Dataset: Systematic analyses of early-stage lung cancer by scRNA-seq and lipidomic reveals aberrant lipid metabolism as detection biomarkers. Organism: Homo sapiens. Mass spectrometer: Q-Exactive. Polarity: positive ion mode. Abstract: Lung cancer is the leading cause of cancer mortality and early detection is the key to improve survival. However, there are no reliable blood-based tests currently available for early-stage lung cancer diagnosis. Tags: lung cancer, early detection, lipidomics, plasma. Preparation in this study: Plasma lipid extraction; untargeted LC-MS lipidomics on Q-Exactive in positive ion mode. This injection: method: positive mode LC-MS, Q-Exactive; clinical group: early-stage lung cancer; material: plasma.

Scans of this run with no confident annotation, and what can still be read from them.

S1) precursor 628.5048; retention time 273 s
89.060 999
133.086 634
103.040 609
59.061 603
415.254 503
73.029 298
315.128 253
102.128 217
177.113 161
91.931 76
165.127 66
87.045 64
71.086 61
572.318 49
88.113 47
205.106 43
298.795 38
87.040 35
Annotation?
Small ions: 103.040 C4H7O3+, 102.128 C6H16N+, 89.060 C4H9O2+, 87.045 C4H7O2+, 73.029 C3H5O2+, 71.086 C5H11+, 59.061 C2H7N2+. Often a marker: 89.060 (polyethylene glycol unit); isomers are possible.

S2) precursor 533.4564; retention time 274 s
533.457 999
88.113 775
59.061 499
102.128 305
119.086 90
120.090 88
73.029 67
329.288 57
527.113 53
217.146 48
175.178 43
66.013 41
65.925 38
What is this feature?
Ion formula C32H62NaO4+; adduct and structure open. This ion alone may not settle the call. Much of the strong signal is not assigned to this ion.

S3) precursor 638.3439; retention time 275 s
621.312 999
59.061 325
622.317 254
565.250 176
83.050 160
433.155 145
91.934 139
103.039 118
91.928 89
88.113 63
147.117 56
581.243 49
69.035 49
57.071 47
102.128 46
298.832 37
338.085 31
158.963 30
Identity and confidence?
Small ions: 103.039 C4H7O3+, 88.113 C5H14N+, 59.061 C2H7N2+.

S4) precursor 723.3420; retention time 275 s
723.341 999 C35H58NaO10P2+ (precursor)
102.128 312
189.032 250
59.061 75
88.113 69
423.192 63
245.094 60
323.139 59
83.050 40 C5H7O+
401.210 33
241.064 29
103.132 26
393.183 25
60.082 22
91.931 21
57.071 18 C4H9+
71.050 13 C4H7O+
190.036 13
517.171 11
Annotation?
C35H58NaO10P2+; most likely C35H58O10P2 as [M+Na]+. No structure assigned. This ion alone may not settle the call.

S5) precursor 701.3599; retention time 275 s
189.032 999 C7H10O4P+
401.210 685 C20H34O6P+
245.094 447 C11H18O4P+
241.063 355 C11H14O4P+
701.359 348 C35H59O10P2+ (precursor)
83.050 297 C5H7O+
402.213 90
71.050 76 C4H7O+
57.071 66 C4H9+
101.060 47 C5H9O2+
190.035 41
246.097 33
What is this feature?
Best ion formula, uncertain: C35H59O10P2+.
Possible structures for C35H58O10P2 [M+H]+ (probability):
- COP(=O)(OCC(CO)(CO)COP(=O)(OC)Oc1ccc(C(C)(C)C)cc1C(C)(C)C)Oc1ccc(C(C)(C)C)cc1C(C)(C)C (in silico): 0.14
- something else: 0.86

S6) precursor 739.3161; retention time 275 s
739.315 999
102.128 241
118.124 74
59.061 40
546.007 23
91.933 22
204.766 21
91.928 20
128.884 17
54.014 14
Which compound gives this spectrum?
Best ion formula, uncertain: C35H58KO10P2+. This ion alone may not settle the call.

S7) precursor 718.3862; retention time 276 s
189.032 999 C7H10O4P+
401.210 722 C20H34O6P+
701.359 646 C35H59O10P2+
245.094 478 C11H18O4P+
241.063 412 C11H14O4P+
83.050 326 C5H7O+
702.359 151 C34H58NO10P2+
402.213 103
57.071 78 C4H9+
71.050 76 C4H7O+
101.060 54 C5H9O2+
190.036 47
246.098 40
129.071 32
What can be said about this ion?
C35H62NO10P2+; most likely C35H58O10P2 as [M+NH4]+. No structure assigned.
Possible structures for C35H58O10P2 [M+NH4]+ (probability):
- COP(=O)(OCC(CO)(CO)COP(=O)(OC)Oc1ccc(C(C)(C)C)cc1C(C)(C)C)Oc1ccc(C(C)(C)C)cc1C(C)(C)C (in silico): 0.13
- something else: 0.87

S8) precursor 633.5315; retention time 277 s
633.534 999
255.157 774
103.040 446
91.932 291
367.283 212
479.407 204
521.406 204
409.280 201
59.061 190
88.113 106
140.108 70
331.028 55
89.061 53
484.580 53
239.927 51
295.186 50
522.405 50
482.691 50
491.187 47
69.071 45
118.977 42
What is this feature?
Small ions: 103.040 C4H7O3+, 89.061 C4H9O2+, 88.113 C5H14N+, 69.071 C5H9+, 59.061 C2H7N2+.

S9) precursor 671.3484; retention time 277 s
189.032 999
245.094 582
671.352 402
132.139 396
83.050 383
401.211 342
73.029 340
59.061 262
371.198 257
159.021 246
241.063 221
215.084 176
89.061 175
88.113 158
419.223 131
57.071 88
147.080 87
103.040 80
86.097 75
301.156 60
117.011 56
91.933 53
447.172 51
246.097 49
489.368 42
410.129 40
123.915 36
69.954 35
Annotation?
Tentative formulas, best first: C41H48N2NaO5+, score 0.15. Small ions: 132.139 C7H18NO+, 103.040 C4H7O3+, 89.061 C4H9O2+, 88.113 C5H14N+, 86.097 C5H12N+, 73.029 C3H5O2+, 59.061 C2H7N2+, 57.071 C4H9+. Often a marker: 89.061 (polyethylene glycol unit); isomers are possible.

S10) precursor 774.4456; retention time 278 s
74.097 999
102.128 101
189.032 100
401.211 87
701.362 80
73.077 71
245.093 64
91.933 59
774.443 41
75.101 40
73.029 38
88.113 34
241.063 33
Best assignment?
Small ions: 102.128 C6H16N+, 74.097 C4H12N+, 73.077 C3H9N2+.

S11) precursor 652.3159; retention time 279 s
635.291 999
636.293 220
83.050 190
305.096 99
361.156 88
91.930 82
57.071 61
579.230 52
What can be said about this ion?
Tentative formulas, best first: C42H42N3O4+, score 0.17. Neutral losses: NH3 to 635.291. Small ions: 57.071 C4H9+.

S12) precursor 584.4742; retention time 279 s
89.060 999 C4H9O2+
59.061 640
371.229 608 C16H35O9+
133.086 542 C6H13O3+
88.113 540
103.040 446 C4H7O3+
315.128 220
73.029 156 C3H5O2+
177.113 147 C8H17O4+
102.128 112
584.468 103
91.929 100
91.935 53
159.081 51 C11H11O+
372.234 48
567.442 36
107.049 36
57.071 35
184.074 31
85.102 30
486.011 30
Annotation?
Ion formula C30H66NO9+; adduct and structure open. A better scan would help confirm this.

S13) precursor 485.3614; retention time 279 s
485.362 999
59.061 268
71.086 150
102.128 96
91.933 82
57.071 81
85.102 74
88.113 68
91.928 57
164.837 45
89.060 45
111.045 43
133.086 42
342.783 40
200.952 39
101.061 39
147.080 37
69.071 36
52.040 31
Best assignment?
Small ions: 102.128 C6H16N+, 89.060 C4H9O2+, 88.113 C5H14N+, 85.102 C6H13+, 71.086 C5H11+, 69.071 C5H9+, 59.061 C2H7N2+, 57.071 C4H9+. Often a marker: 89.060 (polyethylene glycol unit); isomers are possible.

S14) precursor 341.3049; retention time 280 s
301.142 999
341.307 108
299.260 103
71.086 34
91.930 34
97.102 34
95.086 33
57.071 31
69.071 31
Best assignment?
Ion formula C21H41O3+; adduct and structure open. Much of the strong signal is not assigned to this ion.

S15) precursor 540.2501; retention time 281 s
103.040 999 C4H7O3+
89.061 452
315.128 406 C17H25Cl2O+
327.202 283
59.061 264
133.086 244
159.081 139 C11H11O+
540.250 96 C25H44Cl2NO7+ (precursor)
88.113 91
107.050 77 C7H7O+
177.112 71
359.154 69 C19H29Cl2O2+
73.029 69 C3H5O2+
316.132 59
203.003 42 C9H9Cl2O+
175.016 41 C7H8ClO3+
91.932 36
131.086 33
57.071 31
Identity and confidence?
Best ion formula, uncertain: C25H44Cl2NO7+.
Possible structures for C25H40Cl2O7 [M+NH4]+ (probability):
- CCCCCCCCCc1cc(Cl)c(OCCOCCOCCOCCOCC(=O)O)c(Cl)c1 (in silico): 0.06
- CCCCCCCCCc1ccc(OCCOCCOCCOCCOCC(=O)O)c(Cl)c1Cl (in silico): 0.05
- something else: 0.89
